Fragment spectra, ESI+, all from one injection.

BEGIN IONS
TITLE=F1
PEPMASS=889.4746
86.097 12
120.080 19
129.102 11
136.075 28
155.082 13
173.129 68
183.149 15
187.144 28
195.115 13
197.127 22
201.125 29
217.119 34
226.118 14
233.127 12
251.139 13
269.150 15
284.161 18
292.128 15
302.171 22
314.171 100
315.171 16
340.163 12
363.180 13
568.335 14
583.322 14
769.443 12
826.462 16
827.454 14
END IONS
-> Small ions: 173.129 C8H17N2O2+, 129.102 C6H13N2O+, 120.080 C8H10N+, 86.097 C5H12N+. Commonly read as 120.080 (phenylalanine immonium), though other structures fit. Eluted at 5.0 min.

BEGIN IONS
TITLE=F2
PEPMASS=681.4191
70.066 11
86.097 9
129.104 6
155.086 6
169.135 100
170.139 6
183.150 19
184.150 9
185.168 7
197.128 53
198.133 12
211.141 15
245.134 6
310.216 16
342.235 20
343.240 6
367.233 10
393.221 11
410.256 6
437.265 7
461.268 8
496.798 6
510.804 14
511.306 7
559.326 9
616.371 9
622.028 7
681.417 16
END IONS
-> Best ion formula, uncertain: C33H57N6O9+. Eluted at 4.7 min.

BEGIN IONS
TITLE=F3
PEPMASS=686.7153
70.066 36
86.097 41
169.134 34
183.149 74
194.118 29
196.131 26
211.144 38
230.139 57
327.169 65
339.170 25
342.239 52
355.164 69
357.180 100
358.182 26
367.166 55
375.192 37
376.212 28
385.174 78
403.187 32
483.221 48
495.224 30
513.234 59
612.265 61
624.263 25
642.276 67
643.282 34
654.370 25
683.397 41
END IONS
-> Small ions: 169.134 C9H17N2O+, 86.097 C5H12N+. Commonly read as 86.097 (leucine or isoleucine immonium), though other structures fit. Eluted at 4.8 min.

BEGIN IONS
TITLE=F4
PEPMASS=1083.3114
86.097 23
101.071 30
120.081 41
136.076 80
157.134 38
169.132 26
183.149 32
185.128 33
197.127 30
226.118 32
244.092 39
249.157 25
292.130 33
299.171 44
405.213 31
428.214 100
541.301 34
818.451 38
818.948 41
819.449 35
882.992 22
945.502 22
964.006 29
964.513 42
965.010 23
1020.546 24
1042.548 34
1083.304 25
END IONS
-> Small ions: 157.134 C8H17N2O+, 136.076 C8H10NO+, 101.071 C4H9N2O+. Commonly read as 136.076 (tyrosine immonium), though other structures fit. Eluted at 5.0 min.

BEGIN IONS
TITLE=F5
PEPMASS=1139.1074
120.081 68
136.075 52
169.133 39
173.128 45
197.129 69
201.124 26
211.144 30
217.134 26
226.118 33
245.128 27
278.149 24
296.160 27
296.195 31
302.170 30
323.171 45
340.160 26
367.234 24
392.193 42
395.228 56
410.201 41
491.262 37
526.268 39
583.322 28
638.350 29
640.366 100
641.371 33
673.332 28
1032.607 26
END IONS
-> Small ions: 173.128 C8H17N2O2+, 169.133 C9H17N2O+, 120.081 C8H10N+. Commonly read as 120.081 (phenylalanine immonium), though other structures fit. Eluted at 5.2 min.

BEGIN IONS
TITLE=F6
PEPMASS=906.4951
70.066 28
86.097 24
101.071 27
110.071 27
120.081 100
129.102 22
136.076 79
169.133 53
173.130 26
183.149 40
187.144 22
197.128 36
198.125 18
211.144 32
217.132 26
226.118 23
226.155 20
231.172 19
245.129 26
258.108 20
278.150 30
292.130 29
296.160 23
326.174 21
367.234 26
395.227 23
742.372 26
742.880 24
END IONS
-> Small ions: 136.076 C8H10NO+, 120.081 C8H10N+, 110.071 C5H8N3+, 101.071 C4H9N2O+, 86.097 C5H12N+. Commonly read as 136.076 (tyrosine immonium), 120.081 (phenylalanine immonium), 110.071 (histidine immonium), though other structures fit. Eluted at 5.2 min.

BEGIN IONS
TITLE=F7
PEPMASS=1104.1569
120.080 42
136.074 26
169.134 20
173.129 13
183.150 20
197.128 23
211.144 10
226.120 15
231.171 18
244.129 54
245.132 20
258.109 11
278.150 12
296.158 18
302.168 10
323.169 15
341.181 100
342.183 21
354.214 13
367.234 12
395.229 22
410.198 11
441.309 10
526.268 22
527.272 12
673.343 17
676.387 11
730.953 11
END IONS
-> Small ions: 173.129 C8H17N2O2+, 169.134 C9H17N2O+, 120.080 C8H10N+. Commonly read as 120.080 (phenylalanine immonium), though other structures fit. Eluted at 5.1 min.

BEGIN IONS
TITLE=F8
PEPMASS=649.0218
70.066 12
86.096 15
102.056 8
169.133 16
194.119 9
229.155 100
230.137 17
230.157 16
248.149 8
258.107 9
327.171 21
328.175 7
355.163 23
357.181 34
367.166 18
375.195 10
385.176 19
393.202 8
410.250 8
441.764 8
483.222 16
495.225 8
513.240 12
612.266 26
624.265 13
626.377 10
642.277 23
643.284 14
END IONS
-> Small ions: 86.096 C5H12N+. Eluted at 4.6 min.

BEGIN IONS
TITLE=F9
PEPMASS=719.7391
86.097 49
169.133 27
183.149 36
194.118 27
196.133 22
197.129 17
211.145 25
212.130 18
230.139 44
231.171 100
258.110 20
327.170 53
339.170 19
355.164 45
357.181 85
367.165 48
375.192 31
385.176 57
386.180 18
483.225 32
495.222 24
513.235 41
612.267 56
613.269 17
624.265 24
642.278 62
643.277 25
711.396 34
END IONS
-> Small ions: 169.133 C9H17N2O+, 86.097 C5H12N+. Commonly read as 86.097 (leucine or isoleucine immonium), though other structures fit. Eluted at 4.9 min.

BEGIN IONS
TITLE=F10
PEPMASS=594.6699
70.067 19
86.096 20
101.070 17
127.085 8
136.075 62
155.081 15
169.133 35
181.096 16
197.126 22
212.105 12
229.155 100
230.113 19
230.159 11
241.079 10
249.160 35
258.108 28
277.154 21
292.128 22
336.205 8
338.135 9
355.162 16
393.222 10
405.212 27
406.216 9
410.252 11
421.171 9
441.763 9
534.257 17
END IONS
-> Small ions: 169.133 C9H17N2O+, 136.075 C8H10NO+, 86.096 C5H12N+. Commonly read as 136.075 (tyrosine immonium), 86.096 (leucine or isoleucine immonium), though other structures fit. Eluted at 4.7 min.

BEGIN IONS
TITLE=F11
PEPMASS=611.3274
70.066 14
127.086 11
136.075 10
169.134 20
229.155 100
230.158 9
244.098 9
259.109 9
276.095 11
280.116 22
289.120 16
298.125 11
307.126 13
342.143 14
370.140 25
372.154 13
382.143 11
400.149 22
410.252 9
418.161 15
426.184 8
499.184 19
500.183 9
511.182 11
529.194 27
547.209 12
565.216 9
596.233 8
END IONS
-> Small ions: 169.134 C9H17N2O+, 127.086 C6H11N2O+. Eluted at 4.5 min.

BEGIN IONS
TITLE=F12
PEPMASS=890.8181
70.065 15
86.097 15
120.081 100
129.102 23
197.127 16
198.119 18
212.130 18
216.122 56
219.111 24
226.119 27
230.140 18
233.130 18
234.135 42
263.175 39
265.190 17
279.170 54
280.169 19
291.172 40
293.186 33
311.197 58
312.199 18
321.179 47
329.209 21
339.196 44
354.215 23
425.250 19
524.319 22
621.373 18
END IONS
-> Best ion formula, uncertain: C56H108NO6+. Eluted at 4.5 min.

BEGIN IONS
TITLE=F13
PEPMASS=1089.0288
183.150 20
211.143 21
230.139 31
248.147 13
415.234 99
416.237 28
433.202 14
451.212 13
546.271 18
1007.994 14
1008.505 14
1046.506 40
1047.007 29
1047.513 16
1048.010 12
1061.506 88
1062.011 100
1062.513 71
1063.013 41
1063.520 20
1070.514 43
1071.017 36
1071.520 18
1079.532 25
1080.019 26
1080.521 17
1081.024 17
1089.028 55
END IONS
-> Losses from the precursor: H2O to 1071.017. Eluted at 4.4 min.

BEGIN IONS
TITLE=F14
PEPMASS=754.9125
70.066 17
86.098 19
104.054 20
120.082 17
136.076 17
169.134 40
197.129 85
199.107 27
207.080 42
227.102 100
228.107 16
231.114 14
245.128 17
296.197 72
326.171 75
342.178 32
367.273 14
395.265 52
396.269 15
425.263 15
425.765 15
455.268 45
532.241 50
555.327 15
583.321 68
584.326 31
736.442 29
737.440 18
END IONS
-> Small ions: 169.134 C9H17N2O+, 136.076 C8H10NO+, 70.066 C4H8N+. Commonly read as 136.076 (tyrosine immonium), 70.066 (proline immonium), though other structures fit. Eluted at 4.9 min.

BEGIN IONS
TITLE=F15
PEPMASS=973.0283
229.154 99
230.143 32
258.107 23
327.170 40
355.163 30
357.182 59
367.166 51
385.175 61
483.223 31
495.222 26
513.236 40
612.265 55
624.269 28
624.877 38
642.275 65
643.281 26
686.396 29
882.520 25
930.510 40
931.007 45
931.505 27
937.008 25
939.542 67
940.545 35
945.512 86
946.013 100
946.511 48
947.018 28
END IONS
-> Losses from the precursor: 2 H2O to 937.008. Eluted at 4.6 min.

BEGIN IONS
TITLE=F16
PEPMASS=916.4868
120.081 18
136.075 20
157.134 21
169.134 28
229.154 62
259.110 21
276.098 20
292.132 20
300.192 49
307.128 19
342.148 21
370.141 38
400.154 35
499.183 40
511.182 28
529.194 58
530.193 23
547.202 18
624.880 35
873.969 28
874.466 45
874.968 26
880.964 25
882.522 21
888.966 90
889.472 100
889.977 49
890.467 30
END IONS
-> Small ions: 169.134 C9H17N2O+, 120.081 C8H10N+. Commonly read as 120.081 (phenylalanine immonium), though other structures fit. Eluted at 4.6 min.

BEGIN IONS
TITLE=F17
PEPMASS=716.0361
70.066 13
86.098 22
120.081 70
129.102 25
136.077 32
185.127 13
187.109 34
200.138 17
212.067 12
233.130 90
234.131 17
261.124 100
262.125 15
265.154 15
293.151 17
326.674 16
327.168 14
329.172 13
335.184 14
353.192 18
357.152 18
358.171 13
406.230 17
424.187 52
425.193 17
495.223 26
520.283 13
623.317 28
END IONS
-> Small ions: 129.102 C6H13N2O+, 120.081 C8H10N+. Commonly read as 120.081 (phenylalanine immonium), though other structures fit. Eluted at 4.4 min.

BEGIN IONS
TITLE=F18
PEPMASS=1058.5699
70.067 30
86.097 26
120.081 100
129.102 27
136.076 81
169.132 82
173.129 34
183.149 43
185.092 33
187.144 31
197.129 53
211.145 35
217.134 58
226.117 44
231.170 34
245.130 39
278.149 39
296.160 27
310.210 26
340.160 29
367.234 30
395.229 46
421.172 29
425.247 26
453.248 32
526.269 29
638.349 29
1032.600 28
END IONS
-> Small ions: 136.076 C8H10NO+, 129.102 C6H13N2O+, 120.081 C8H10N+, 86.097 C5H12N+. Commonly read as 136.076 (tyrosine immonium), 120.081 (phenylalanine immonium), 86.097 (leucine or isoleucine immonium), though other structures fit. Eluted at 5.3 min.

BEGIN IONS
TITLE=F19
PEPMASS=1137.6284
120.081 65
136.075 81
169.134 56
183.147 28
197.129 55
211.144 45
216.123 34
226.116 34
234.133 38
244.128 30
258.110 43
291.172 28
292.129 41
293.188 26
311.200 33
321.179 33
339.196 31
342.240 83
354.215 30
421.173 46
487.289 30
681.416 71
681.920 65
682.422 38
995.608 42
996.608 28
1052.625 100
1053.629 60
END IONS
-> Losses from the precursor: C2H8NO4P to 996.608. Small ions: 120.081 C8H10N+. Commonly read as 120.081 (phenylalanine immonium), though other structures fit. Eluted at 5.1 min.

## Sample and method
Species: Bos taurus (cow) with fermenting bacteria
Instrument: maXis
Preparation in this study: Ethanol-water extraction (FoodOmics protocol); C18 reverse-phase UHPLC, Bruker maXis Impact HD, ESI positive, MS and MS/MS; sulfadimethoxine internal standard.
Extract: ethanol-water (19:1)
Method: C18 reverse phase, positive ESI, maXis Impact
Material: yogurt
Brand: Oikos
Title: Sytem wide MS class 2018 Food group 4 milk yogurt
Tags: yogurt, milk, food, GFOP
